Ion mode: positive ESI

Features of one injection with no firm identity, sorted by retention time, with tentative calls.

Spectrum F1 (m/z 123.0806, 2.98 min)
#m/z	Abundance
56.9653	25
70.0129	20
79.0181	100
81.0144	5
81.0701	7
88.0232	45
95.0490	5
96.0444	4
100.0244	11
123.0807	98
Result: Likely formula C8H10O ([M+H]+, ion C8H11O+).

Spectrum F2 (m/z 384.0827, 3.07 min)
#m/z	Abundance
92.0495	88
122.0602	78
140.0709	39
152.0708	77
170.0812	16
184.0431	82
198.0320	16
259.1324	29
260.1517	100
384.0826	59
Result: The ion is C16H16F2N3O4S+. Class: Benzimidazoles. (p = 1.00).
Fragment ions: m/z 92.0495 C6H6N+; m/z 122.0602 C7H8NO+; m/z 140.0709 C7H10NO2+; m/z 152.0708 C8H10NO2+; m/z 384.0826 C16H16F2N3O4S+ precursor

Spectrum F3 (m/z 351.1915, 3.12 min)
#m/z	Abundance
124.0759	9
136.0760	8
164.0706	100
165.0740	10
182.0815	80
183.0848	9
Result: Tentative formulas, best first: C18H27N2O5+ 0.83. Top candidate: [M+H]+ of C18H26N2O5. Under C18H27N2O5+: main product ions: 182.0815 C9H12NO3+, 164.0706 C9H10NO2+, 136.0760 C8H10NO+, 124.0759 C7H10NO+.

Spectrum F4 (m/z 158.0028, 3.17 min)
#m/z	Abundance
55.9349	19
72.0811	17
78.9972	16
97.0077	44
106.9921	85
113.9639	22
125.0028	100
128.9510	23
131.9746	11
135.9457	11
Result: No confident match or formula.

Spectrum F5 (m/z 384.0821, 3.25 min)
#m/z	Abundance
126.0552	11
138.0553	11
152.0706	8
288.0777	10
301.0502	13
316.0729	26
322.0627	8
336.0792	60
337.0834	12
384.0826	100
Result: Tentative composition C16H16F2N3O4S+. Class: Benzimidazoles. (p = 0.84).
Fragment ions: m/z 126.0552 C6H8NO2+; m/z 138.0553 C7H8NO2+; m/z 152.0706 C8H10NO2+; m/z 288.0777 C14H11FN3O3+ (C2H5FOS lost); m/z 316.0729 C15H11FN3O4+ (CH5FS lost); m/z 336.0792 C15H12F2N3O4+ (CH4S lost); m/z 384.0826 C16H16F2N3O4S+ precursor

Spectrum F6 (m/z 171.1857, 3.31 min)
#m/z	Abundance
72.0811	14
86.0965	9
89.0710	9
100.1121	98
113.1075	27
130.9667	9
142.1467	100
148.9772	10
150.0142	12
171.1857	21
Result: Likely formula C10H22N2 ([M+H]+, ion C10H23N2+). (p = 0.88).
Structure candidates for C10H22N2 [M+H]+, most likely first: N,N,N',N'-tetraethylethene-1,2-diamine, CCN(C=CN(CC)CC)CC: 15%; something else: 85%
Fragment ions: m/z 72.0811 C4H10N+ (C6H13N lost); m/z 86.0965 C5H12N+ (C5H11N lost); m/z 100.1121 C6H14N+ (C4H9N lost); m/z 113.1075 C6H13N2+ (C4H10 lost); m/z 171.1857 C10H23N2+ precursor

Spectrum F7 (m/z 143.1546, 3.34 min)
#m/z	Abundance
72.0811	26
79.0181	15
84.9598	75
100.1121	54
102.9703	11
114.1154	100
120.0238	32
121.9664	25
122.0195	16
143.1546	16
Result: Likely formula C8H18N2 ([M+H]+, ion C8H19N2+). (p = 0.74).
Fragment ions: m/z 72.0811 C4H10N+ (C4H9N lost); m/z 100.1121 C6H14N+ (C2H5N lost); m/z 143.1546 C8H19N2+ precursor

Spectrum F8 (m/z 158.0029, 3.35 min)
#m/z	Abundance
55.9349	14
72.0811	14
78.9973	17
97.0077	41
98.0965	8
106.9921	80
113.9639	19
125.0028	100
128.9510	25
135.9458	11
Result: Not annotated.

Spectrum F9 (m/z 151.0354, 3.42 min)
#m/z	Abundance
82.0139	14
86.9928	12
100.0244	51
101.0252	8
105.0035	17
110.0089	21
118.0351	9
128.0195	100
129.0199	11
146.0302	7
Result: Likely magnesium adduct ion: MgC5H7N2O2+. (p = 0.79)

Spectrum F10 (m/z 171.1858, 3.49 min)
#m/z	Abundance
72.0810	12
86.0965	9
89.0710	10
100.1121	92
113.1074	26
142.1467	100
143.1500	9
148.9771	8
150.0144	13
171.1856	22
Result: Likely formula C10H22N2 ([M+H]+, ion C10H23N2+). (p = 0.88).
Structure candidates for C10H22N2 [M+H]+, most likely first: N,N,N',N'-tetraethylethene-1,2-diamine, CCN(C=CN(CC)CC)CC: 15%; something else: 85%
Fragment ions: m/z 72.0810 C4H10N+ (C6H13N lost); m/z 86.0965 C5H12N+ (C5H11N lost); m/z 100.1121 C6H14N+ (C4H9N lost); m/z 113.1074 C6H13N2+ (C4H10 lost); m/z 171.1856 C10H23N2+ precursor

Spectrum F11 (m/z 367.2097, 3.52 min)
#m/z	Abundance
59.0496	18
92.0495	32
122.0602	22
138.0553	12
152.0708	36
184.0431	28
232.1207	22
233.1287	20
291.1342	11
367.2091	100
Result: Fragments with one fitting formula: 152.0708 C8H10NO2+, 138.0553 C7H8NO2+, 122.0602 C7H8NO+, 92.0495 C6H6N+, 59.0496 C3H7O+.

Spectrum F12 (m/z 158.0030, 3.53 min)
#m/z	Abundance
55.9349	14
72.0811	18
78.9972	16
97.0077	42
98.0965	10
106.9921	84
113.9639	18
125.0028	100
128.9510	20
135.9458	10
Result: No confident match or formula.

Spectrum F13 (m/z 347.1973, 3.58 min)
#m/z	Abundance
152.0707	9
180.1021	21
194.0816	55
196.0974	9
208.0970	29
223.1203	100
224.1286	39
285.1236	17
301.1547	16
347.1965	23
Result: Tentative composition C19H27N2O4+. This scan alone may not settle the call. (p = 0.67).
Fragment ions: m/z 152.0707 C8H10NO2+; m/z 180.1021 C10H14NO2+; m/z 194.0816 C10H12NO3+; m/z 196.0974 C10H14NO3+; m/z 208.0970 C11H14NO3+; m/z 223.1203 C12H17NO3+•; m/z 224.1286 C12H18NO3+; m/z 285.1236 C16H17N2O3+ (C3H10O lost); m/z 301.1547 C17H21N2O3+ (C2H6O lost); m/z 347.1965 C19H27N2O4+ precursor

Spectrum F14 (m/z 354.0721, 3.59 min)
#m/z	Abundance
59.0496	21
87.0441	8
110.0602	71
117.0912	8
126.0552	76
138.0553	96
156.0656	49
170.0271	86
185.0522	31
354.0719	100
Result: Tentatively 4'-O-Demethyl pantoprazole sulfide, COc1c(CSc2nc3ccc(OC(F)F)cc3[nH]2)[nH]ccc1=O (C15H13F2N3O3S, [M+H]+). Class: Benzimidazoles. (p = 0.68).
Structure candidates for C15H13F2N3O3S [M+H]+, most likely first: 4'-O-Demethyl pantoprazole sulfide, COc1c(CSc2nc3ccc(OC(F)F)cc3[nH]2)[nH]ccc1=O: 68%; something else: 32%
Fragment ions: m/z 59.0496 C3H7O+; m/z 87.0441 C4H7O2+; m/z 110.0602 C6H8NO+; m/z 126.0552 C6H8NO2+; m/z 170.0271 C7H8NO2S+; m/z 354.0719 C15H14F2N3O3S+ precursor

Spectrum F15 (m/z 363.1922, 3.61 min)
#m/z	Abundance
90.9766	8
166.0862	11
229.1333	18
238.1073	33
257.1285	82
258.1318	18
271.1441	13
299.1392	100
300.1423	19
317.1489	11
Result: Likely formula C19H26N2O5 ([M+H]+, ion C19H27N2O5+). This scan alone may not settle the call. (p = 0.78).
Fragment ions: m/z 166.0862 C9H12NO2+; m/z 229.1333 C14H17N2O+; m/z 238.1073 C12H16NO4+; m/z 257.1285 C15H17N2O2+; m/z 271.1441 C16H19N2O2+ (C3H8O3 lost); m/z 299.1392 C17H19N2O3+ (C2H8O2 lost)
